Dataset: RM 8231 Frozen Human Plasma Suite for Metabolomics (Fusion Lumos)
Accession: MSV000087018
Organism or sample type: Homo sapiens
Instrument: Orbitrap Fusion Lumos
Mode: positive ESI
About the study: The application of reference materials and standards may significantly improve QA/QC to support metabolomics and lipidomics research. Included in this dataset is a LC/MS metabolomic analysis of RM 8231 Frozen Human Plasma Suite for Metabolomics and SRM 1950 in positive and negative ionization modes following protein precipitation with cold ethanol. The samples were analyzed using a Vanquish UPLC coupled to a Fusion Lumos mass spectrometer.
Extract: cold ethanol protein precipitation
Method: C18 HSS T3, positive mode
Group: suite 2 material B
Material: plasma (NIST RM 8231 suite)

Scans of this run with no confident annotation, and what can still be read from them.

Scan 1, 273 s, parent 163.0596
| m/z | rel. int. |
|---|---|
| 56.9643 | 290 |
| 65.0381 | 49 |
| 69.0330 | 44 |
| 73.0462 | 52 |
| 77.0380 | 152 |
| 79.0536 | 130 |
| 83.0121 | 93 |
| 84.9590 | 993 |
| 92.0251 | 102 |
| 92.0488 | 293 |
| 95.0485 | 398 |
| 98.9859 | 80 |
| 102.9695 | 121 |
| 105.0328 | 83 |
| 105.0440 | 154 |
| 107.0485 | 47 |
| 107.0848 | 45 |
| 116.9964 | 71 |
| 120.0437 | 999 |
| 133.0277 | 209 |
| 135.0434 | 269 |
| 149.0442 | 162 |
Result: The ion is C6H11O5+. Another ion of the same compound would help confirm this. Much of the strong signal is not assigned to this ion.

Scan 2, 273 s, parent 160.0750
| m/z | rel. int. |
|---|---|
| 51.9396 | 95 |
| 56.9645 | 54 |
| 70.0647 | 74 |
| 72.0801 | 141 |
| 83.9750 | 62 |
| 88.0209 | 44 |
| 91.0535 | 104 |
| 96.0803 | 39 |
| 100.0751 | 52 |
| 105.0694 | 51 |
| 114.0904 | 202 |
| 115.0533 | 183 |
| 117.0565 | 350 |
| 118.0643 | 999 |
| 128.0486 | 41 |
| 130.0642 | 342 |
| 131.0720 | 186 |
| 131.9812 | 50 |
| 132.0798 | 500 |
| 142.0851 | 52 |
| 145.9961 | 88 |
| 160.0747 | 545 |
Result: [M+H]+ of C10H9NO; probably Indole-3-acetaldehyde, O=CCc1c[nH]c2ccccc12 or a near isomer.
Fragment ions: 91.0535 = C7H7+ (C3H3NO lost); 105.0694 = C8H9+ (C2HNO lost); 115.0533 = C9H7+ (CH3NO lost); 117.0565 = C8H7N+•; 118.0643 = C8H8N+ (C2H2O lost); 128.0486 = C9H6N+ (CH4O lost); 130.0642 = C9H8N+ (CH2O lost); 131.0720 = C9H9N+•; 132.0798 = C9H10N+ (CO lost); 160.0747 = C10H10NO+ (precursor)
Structure candidates for C10H9NO [M+H]+, most likely first: Indole-3-acetaldehyde, O=CCc1c[nH]c2ccccc12 0.19; none of these 0.81

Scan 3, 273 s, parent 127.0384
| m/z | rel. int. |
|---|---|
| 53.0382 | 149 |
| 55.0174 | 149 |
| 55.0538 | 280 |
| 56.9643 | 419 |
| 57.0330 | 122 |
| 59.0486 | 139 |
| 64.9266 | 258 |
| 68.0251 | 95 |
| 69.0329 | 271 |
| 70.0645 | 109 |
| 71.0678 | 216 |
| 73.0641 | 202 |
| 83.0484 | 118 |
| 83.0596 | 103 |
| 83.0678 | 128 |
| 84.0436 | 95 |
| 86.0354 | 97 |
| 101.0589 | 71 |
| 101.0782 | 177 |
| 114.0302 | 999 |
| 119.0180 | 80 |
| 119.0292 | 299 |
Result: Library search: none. Formula: undetermined. Mass differences fit CO2 to 83.0484, C2H2O3 to 53.0382. By mass alone: 83.0484 C5H7O+, 69.0329 C4H5O+, 57.0330 C3H5O+, 55.0538 C4H7+, 55.0174 C3H3O+, 53.0382 C4H5+.
